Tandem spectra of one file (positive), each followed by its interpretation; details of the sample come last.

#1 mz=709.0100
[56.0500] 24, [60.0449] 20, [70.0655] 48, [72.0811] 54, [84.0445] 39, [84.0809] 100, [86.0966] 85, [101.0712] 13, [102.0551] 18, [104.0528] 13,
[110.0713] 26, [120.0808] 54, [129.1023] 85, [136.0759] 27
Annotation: Low-mass fragments fit 136.0759 C8H10NO+, 129.1023 C6H13N2O+, 120.0808 C8H10N+, 110.0713 C5H8N3+, 102.0551 C4H8NO2+, 101.0712 C4H9N2O+, 86.0966 C5H12N+, 84.0809 C5H10N+, 84.0445 C4H6NO+, 72.0811 C4H10N+, 70.0655 C4H8N+, 60.0449 C2H6NO+, 56.0500 C3H6N+. Often a marker: 136.0759 (tyrosine immonium), 120.0808 (phenylalanine immonium), 110.0713 (histidine immonium); isomers are possible. Formula: undetermined. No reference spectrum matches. RT 3.9 min.

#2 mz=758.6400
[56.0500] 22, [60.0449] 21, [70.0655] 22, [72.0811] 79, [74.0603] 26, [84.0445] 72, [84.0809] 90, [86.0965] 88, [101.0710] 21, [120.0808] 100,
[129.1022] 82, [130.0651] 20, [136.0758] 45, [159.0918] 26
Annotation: Low-mass fragments fit 159.0918 C10H11N2+, 136.0758 C8H10NO+, 130.0651 C9H8N+, 129.1022 C6H13N2O+, 120.0808 C8H10N+, 101.0710 C4H9N2O+, 86.0965 C5H12N+, 84.0809 C5H10N+, 84.0445 C4H6NO+, 74.0603 C3H8NO+, 72.0811 C4H10N+, 70.0655 C4H8N+, 60.0449 C2H6NO+, 56.0500 C3H6N+. Often a marker: 159.0918 (tryptophan immonium), 136.0758 (tyrosine immonium), 130.0651 (indole methylene); isomers are possible. Tentative formulas, best first: C46H84N3O5+ (100% of fragment height). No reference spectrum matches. RT 3.9 min.

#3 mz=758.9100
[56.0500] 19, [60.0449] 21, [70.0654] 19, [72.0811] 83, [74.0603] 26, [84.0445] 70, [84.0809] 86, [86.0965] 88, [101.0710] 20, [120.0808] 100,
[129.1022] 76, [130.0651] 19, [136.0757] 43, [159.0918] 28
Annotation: Low-mass fragments fit 159.0918 C10H11N2+, 136.0757 C8H10NO+, 130.0651 C9H8N+, 129.1022 C6H13N2O+, 120.0808 C8H10N+, 101.0710 C4H9N2O+, 86.0965 C5H12N+, 84.0809 C5H10N+, 84.0445 C4H6NO+, 74.0603 C3H8NO+, 72.0811 C4H10N+, 70.0654 C4H8N+, 60.0449 C2H6NO+, 56.0500 C3H6N+. Often a marker: 159.0918 (tryptophan immonium), 136.0757 (tyrosine immonium), 130.0651 (indole methylene); isomers are possible. Formula: undetermined. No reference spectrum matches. RT 4.0 min.

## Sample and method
Organism or sample type: Mus musculus
MS platform: Q Exactive
Study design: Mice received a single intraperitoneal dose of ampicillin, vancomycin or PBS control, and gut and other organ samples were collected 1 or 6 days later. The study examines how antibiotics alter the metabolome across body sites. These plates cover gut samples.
Extract: methanol-water (1:1)
Method: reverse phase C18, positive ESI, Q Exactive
Material: ileum
Data set: ABX 3D Mouse Plates 1-16
MassIVE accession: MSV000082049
